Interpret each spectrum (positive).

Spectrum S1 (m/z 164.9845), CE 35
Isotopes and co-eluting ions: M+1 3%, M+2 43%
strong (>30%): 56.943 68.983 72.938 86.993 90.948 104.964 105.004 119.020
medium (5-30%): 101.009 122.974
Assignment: Reads as inorganic or metal-containing ion. Estimated probability 0.80. Retention 10.1 min.

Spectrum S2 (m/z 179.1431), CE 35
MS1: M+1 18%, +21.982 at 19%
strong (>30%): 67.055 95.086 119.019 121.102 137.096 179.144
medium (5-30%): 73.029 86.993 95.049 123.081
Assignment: C12H19O+; most likely C12H18O as [M+H]+. No structure assigned. Estimated probability 0.72. Retention 10.1 min.
Assigned peaks: 179.144 C12H19O+ precursor; 137.096 C9H13O+ loss of C3H6; 123.081 C8H11O+ loss of C4H8; 121.102 C9H13+ loss of C3H6O; 95.086 C7H11+ loss of C5H8O; 95.049 C6H7O+ loss of C6H12; 67.055 C5H7+ loss of C7H12O

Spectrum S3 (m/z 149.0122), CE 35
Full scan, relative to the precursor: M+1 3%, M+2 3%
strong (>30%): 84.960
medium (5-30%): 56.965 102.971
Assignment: Probably not a sample metabolite as such: calcium adduct ion, CaC3H9O4+. Estimated probability 0.96. Retention 10.0 min.

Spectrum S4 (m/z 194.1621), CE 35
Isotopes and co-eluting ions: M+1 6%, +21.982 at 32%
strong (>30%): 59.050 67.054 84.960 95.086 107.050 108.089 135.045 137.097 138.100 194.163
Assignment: Composition C13H21O+; not identified further. What was isolated is the M+1 isotope of that ion. Retention 10.1 min.

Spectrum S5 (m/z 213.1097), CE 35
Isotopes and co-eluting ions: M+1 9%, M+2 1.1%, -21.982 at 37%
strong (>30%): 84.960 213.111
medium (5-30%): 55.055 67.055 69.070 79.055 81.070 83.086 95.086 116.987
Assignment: Best ion formula, uncertain: C9H18NaO4+. Retention 10.1 min.

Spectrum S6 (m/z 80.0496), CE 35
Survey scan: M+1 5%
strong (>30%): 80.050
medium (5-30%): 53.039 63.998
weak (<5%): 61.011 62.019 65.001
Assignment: Best ion formula, uncertain: C5H6N+. Retention 10.0 min.

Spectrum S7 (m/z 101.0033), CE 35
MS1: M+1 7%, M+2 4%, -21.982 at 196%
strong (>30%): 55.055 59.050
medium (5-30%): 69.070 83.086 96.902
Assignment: Composition C2H6NaOS+; not identified further. Another ion of the same compound would help confirm this. Some main peaks are unassigned, so the spectrum may be mixed. Retention 10.1 min.

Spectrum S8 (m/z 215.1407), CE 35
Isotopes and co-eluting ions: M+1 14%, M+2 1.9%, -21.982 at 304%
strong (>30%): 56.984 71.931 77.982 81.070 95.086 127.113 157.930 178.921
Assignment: Composition C13H20NaO+; not identified further. Another ion of the same compound would help confirm this. Retention 10.1 min.

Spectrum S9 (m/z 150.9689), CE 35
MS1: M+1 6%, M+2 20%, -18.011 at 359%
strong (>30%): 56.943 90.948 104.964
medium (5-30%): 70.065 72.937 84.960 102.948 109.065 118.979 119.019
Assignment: Reads as inorganic or metal-containing ion. Estimated probability 0.80. Retention 10.1 min.

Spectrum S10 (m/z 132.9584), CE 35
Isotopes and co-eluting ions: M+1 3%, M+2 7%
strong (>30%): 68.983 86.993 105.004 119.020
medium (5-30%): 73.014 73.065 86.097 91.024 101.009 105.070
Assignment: Unknown. Retention 10.0 min.

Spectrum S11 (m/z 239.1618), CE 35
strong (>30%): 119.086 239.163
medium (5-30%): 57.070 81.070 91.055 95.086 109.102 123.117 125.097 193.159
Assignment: By mass alone: 57.070 C4H9+. Tentative formulas, best first: C12H24NaO3+ (score 0.22, explains 80%). The spectrum may be mixed. Retention 10.1 min.

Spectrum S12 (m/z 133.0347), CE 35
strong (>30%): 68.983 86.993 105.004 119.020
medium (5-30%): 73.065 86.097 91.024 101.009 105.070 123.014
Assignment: Probably not a sample metabolite as such: magnesium adduct ion, MgC3H9O4+. Estimated probability 0.97. The spectrum may be mixed. Retention 10.1 min.

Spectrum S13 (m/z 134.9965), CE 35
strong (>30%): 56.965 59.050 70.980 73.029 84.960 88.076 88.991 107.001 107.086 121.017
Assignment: Reads as metal adduct ion. Estimated probability 0.85. The spectrum may be mixed. Retention 10.0 min.

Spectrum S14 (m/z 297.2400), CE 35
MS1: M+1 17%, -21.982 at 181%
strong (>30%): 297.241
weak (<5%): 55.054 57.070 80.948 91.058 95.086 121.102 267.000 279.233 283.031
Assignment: Composition C16H34NaO3+; not identified further. Another ion of the same compound would help confirm this. Retention 10.1 min.

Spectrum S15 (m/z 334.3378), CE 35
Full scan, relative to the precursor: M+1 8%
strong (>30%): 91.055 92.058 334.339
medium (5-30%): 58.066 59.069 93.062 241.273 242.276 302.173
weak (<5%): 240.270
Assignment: By mass alone: 91.055 C7H7+, 58.066 C3H8N+. Retention 10.0 min.

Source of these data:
Organism or sample type: Vibrio cholerae
Acquired on: Thermo Fusion Orbitrap
Genotype: wild type
Method: rp pos
Material: bacterial cells
Strain: N16961 background
Sample metadata: sample source: Bacterial origin
Title: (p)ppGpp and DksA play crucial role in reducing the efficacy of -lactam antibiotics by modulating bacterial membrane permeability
